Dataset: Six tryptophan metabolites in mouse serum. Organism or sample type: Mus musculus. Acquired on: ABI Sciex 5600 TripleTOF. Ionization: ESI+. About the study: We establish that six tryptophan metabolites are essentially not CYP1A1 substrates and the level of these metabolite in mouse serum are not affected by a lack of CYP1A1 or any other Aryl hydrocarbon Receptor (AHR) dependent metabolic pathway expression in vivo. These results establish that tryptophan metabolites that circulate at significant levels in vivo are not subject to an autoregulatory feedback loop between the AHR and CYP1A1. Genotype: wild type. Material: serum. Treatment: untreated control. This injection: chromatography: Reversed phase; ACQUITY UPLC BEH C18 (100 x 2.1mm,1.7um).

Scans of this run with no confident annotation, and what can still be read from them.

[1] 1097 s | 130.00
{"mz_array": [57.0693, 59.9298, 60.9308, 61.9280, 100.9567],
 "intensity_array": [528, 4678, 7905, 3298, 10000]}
Reads as inorganic or metal-containing ion. This scan alone may not settle the call. Estimated probability 0.78.

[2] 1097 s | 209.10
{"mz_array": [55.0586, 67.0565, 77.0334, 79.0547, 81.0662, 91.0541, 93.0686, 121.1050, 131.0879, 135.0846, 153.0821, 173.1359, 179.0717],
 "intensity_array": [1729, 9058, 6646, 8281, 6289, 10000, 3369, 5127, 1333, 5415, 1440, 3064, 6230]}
Reads as inorganic or metal-containing ion. This scan alone may not settle the call. Estimated probability 0.78.

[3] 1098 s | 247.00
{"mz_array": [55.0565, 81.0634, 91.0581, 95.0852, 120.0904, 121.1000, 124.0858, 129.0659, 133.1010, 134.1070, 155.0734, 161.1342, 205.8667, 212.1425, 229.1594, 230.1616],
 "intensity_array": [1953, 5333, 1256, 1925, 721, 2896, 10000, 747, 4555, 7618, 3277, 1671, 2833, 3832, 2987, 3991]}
Reads as inorganic or metal-containing ion. This scan alone may not settle the call. Estimated probability 0.78.

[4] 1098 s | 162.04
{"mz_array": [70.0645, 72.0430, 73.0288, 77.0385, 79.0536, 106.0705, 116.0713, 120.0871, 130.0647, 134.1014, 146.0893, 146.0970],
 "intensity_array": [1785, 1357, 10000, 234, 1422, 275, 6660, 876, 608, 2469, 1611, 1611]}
No confident match or formula.

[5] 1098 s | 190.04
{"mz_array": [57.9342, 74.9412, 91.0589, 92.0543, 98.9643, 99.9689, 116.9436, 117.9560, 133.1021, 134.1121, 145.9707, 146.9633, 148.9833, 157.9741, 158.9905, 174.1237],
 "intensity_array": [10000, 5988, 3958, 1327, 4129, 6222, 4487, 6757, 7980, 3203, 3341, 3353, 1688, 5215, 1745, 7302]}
Reads as inorganic or metal-containing ion. This scan alone may not settle the call. Estimated probability 0.78.

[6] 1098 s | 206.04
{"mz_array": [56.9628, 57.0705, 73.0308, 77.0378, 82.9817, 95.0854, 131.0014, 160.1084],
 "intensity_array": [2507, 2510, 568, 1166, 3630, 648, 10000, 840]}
Unknown.

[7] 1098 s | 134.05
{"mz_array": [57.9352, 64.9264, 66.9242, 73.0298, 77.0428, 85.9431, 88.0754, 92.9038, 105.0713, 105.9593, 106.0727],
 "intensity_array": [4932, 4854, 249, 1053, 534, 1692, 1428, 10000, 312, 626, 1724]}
Reads as inorganic or metal-containing ion. This scan alone may not settle the call. Estimated probability 0.78.

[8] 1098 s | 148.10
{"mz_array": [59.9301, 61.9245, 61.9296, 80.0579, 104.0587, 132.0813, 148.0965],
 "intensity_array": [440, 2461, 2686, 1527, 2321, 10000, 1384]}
Reads as inorganic or metal-containing ion. This scan alone may not settle the call. Estimated probability 0.78.
